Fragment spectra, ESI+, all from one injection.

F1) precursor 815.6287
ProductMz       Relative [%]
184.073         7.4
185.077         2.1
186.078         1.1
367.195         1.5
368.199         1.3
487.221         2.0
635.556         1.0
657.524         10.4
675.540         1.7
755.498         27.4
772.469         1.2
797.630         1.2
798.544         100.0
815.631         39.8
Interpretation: Tentative composition C45H88N2O8P+. Much of the strong signal is not assigned to this ion. It comes off at 7.2 min.

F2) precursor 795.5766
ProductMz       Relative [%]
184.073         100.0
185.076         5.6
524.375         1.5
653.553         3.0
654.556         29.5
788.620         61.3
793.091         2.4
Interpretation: Tentative composition C45H81NO8P+. The selected precursor is its M+1 isotope peak. It comes off at 7.2 min.

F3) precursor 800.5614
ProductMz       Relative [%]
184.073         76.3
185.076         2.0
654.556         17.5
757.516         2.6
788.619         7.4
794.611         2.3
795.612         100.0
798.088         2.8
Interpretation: Tentative composition C47H79NO7P+. It comes off at 7.3 min.

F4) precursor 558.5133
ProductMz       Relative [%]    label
252.270         9.6             C17H34N+
264.271         100.0           C18H34N+
282.282         13.2
284.297         2.0
285.245         1.6
313.275         2.2
518.531         3.3
523.474         4.3             C33H63O4+ (H2O + NH3 lost)
530.530         6.0
546.827         1.3
548.544         60.4
Interpretation: Tentative composition C33H68NO5+. A better scan would help confirm this. It comes off at 7.4 min.

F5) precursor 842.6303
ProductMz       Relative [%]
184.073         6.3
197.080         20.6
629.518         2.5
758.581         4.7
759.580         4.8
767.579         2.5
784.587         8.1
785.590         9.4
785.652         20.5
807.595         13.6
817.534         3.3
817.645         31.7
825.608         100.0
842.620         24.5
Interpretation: Neutral losses: NH3 to 825.608, H2O + NH3 to 807.595. It comes off at 7.4 min.

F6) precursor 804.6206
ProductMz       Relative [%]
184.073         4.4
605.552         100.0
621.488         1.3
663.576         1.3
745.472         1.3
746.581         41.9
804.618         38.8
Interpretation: Tentative composition C46H88NNaO6P+. Another ion of the same compound would help confirm this. It comes off at 7.4 min.

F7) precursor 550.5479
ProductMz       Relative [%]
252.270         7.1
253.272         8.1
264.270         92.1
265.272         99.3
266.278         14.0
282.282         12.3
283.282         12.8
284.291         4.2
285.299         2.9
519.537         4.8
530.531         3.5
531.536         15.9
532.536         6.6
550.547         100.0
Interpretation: Tentative composition C36H70NO2+. The selected precursor is its M+2 isotope peak. It comes off at 7.4 min.

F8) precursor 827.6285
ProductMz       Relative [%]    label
184.074         39.0            C5H15NO4P+
185.076         1.7
606.558         2.7
617.176         1.5
627.538         1.3
628.535         3.8
628.558         1.7
752.532         9.3
769.577         1.8
793.672         2.4
808.592         4.4
811.612         100.0           C46H86NO8P+•
811.667         70.9
827.634         23.2            C46H88N2O8P+ precursor
Interpretation: Likely formula C46H84NO8P ([M+NH4]+, ion C46H88N2O8P+). It comes off at 7.5 min.

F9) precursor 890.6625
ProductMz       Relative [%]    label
184.074         12.8            C5H15NO4P+
322.348         1.2
335.333         1.0
385.275         26.6            C25H37O3+
420.325         11.7
508.290         1.1
621.484         1.7
663.571         7.6
746.608         15.2
761.545         3.2
782.663         1.4
800.683         1.6
804.592         100.0           C47H83NO7P+ (C5H10O lost)
890.667         66.5            C52H93NO8P+ precursor
Interpretation: A weak lead: PC 44:6, C52H92NO8P, [M+H]+. A better scan would help confirm this. It comes off at 7.7 min.

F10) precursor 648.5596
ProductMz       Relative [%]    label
252.268         3.7
264.269         43.0            C18H34N+
282.280         5.4             C18H36NO+
287.238         2.5
313.275         76.7            C19H37O3+
327.291         12.8            C20H39O3+
361.275         2.4
551.504         100.0           C35H67O4+ (C5H7NO lost)
569.517         4.8             C35H69O5+ (C5H5N lost)
586.543         15.9
612.609         9.3
613.521         3.6
630.620         91.1
631.533         3.8
Interpretation: Tentative composition C40H74NO5+. It comes off at 7.8 min.

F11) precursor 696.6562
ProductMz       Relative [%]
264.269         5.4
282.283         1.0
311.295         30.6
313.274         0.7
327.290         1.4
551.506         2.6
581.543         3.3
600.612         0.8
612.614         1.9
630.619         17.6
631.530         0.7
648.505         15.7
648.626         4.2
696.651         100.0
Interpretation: Likely inorganic or metal-containing ion. It comes off at 7.8 min.

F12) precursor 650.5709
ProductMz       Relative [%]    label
264.269         11.2            C18H34N+
265.273         11.3
313.275         32.2            C19H37O3+
337.274         10.4            C21H37O3+
339.290         24.6            C21H39O3+
353.308         8.2
577.520         100.0           C37H69O4+ (C3H7NO lost)
577.574         36.4
595.529         27.1            C37H71O5+ (C3H5N lost)
615.539         19.7            C40H71O4+ (H2O + NH3 lost)
633.547         7.1             C40H73O5+ (NH3 lost)
646.546         45.8
646.610         12.9
648.471         5.1
Interpretation: Tentative composition C40H76NO5+. It comes off at 7.9 min.

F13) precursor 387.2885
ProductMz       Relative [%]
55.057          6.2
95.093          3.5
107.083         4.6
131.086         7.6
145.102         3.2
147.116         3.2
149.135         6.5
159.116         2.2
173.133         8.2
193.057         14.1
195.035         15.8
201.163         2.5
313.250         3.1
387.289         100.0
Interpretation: Fragments with one fitting formula: 173.133 C13H17+, 145.102 C11H13+, 131.086 C10H11+. It comes off at 8.0 min.

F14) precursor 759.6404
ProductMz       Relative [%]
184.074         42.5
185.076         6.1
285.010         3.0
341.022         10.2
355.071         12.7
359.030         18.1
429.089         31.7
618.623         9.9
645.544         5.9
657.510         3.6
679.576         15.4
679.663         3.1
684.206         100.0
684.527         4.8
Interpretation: Tentative composition C43H88N2O6P+. It comes off at 8.1 min.

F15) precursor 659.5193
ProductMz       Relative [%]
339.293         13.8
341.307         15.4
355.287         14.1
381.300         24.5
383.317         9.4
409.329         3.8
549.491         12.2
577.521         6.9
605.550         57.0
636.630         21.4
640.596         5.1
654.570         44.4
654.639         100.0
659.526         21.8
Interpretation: Tentative composition C39H72NaO6+. Another ion of the same compound would help confirm this. Much of the strong signal is not assigned to this ion. It comes off at 8.4 min.

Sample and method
Sample origin: Rattus norvegicus
Study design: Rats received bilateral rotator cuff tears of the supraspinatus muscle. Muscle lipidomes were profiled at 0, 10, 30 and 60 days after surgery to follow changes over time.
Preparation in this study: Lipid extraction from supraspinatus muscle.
This injection: time: 10 days after surgery; material: supraspinatus muscle; setting: right shoulder; health: rotator cuff tear
Data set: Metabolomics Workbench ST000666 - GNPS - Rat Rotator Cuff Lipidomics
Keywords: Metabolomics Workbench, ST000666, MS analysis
